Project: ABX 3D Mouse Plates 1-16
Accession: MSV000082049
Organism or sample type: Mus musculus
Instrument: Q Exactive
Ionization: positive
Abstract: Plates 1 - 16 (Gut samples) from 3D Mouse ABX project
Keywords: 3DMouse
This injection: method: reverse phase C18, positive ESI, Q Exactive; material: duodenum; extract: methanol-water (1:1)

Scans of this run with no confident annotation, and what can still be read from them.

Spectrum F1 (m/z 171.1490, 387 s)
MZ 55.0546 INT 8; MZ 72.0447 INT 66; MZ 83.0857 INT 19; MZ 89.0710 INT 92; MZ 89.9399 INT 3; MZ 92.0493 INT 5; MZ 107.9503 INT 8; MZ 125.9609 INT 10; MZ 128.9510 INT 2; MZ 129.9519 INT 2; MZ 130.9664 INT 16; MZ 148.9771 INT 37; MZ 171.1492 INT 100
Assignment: [M+H]+ of C9H18N2O; best candidate, uncertain: 3-Cyclohexyl-1,1-dimethylurea, CN(C)C(=O)NC1CCCCC1. Estimated probability 0.57.
Possible structures for C9H18N2O [M+H]+ (probability): 3-Cyclohexyl-1,1-dimethylurea, CN(C)C(=O)NC1CCCCC1, p=0.57; not listed, p=0.43
Fragment ions: 55.0546 = C4H7+ (loss of C5H12N2O); 72.0447 = C3H6NO+ (loss of C6H13N); 83.0857 = C6H11+ (loss of C3H8N2O); 89.0710 = C3H9N2O+ (loss of C6H10); 92.0493 = C6H6N+ (loss of C3H13NO); 171.1492 = C9H19N2O+ precursor

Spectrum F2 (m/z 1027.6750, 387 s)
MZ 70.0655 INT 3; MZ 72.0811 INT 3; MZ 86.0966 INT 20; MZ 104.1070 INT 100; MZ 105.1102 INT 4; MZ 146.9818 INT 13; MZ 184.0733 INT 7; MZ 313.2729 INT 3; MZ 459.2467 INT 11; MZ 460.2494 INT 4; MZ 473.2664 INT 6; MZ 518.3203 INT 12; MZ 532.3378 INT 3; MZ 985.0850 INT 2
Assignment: Low-mass fragments fit 104.1070 C5H14NO+, 86.0966 C5H12N+. Often a marker: 104.1070 (choline); isomers are possible.

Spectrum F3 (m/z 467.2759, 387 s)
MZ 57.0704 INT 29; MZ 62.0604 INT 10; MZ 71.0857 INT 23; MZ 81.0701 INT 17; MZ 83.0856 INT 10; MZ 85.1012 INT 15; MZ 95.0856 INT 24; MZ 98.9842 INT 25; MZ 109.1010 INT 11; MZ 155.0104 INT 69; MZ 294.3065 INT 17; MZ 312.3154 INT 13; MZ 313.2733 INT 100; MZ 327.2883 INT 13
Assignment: Best ion formula, uncertain: C22H44O8P+. Estimated probability 0.68.
Fragment ions: 57.0704 = C4H9+; 71.0857 = C5H11+; 81.0701 = C6H9+; 83.0856 = C6H11+; 85.1012 = C6H13+; 95.0856 = C7H11+; 98.9842 = H4O4P+; 109.1010 = C8H13+; 155.0104 = C3H8O5P+; 313.2733 = C19H37O3+ (loss of C3H7O5P); 327.2883 = C20H39O3+ (loss of C2H5O5P)

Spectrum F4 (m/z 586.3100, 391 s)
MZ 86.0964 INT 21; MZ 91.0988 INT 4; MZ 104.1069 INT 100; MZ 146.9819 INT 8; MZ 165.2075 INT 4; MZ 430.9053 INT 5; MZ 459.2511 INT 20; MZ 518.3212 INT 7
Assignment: Tentative formulas, best first: C27H50NNaO9P+ (score 0.10, explains 80%). Low-mass fragments fit 104.1069 C5H14NO+, 86.0964 C5H12N+. Often a marker: 104.1069 (choline), 86.0964 (leucine or isoleucine immonium); isomers are possible.

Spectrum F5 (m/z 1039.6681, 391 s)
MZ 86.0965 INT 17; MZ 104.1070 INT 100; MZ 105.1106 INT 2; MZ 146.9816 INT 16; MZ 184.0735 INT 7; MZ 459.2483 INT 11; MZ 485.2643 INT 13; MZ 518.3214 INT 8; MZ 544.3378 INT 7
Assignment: Likely the lipid LPC 18:2 (C26H50NO7P, [2M+H]+). This ion alone may not settle the call. Estimated probability 0.82.
Fragment ions: 86.0965 = C5H12N+; 104.1070 = C5H14NO+; 184.0735 = C5H15NO4P+

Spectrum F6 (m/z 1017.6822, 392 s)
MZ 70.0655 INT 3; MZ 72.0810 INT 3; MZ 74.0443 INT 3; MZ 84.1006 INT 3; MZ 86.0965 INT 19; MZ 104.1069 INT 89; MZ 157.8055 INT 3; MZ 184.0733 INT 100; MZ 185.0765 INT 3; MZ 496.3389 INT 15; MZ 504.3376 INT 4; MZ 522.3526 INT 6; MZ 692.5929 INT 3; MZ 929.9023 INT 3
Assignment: Low-mass fragments fit 104.1069 C5H14NO+, 86.0965 C5H12N+. Often a marker: 104.1069 (choline); isomers are possible.

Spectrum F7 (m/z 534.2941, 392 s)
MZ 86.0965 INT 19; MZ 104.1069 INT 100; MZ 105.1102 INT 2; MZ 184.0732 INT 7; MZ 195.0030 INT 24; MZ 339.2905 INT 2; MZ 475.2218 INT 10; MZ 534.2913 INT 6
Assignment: Likely the lipid LPC 16:0 (C24H50NO7P, [M+K]+). Estimated probability 0.77.
Fragment ions: 86.0965 = C5H12N+; 104.1069 = C5H14NO+; 475.2218 = C21H41KO7P+ (loss of C3H9N); 534.2913 = C24H50KNO7P+ precursor

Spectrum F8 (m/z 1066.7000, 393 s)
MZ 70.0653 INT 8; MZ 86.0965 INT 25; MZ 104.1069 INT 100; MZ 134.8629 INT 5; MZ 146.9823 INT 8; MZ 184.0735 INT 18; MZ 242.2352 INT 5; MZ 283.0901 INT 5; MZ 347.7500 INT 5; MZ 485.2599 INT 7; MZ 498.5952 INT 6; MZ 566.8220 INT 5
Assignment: Low-mass fragments fit 104.1069 C5H14NO+, 86.0965 C5H12N+, 70.0653 C4H8N+. Often a marker: 104.1069 (choline); isomers are possible.
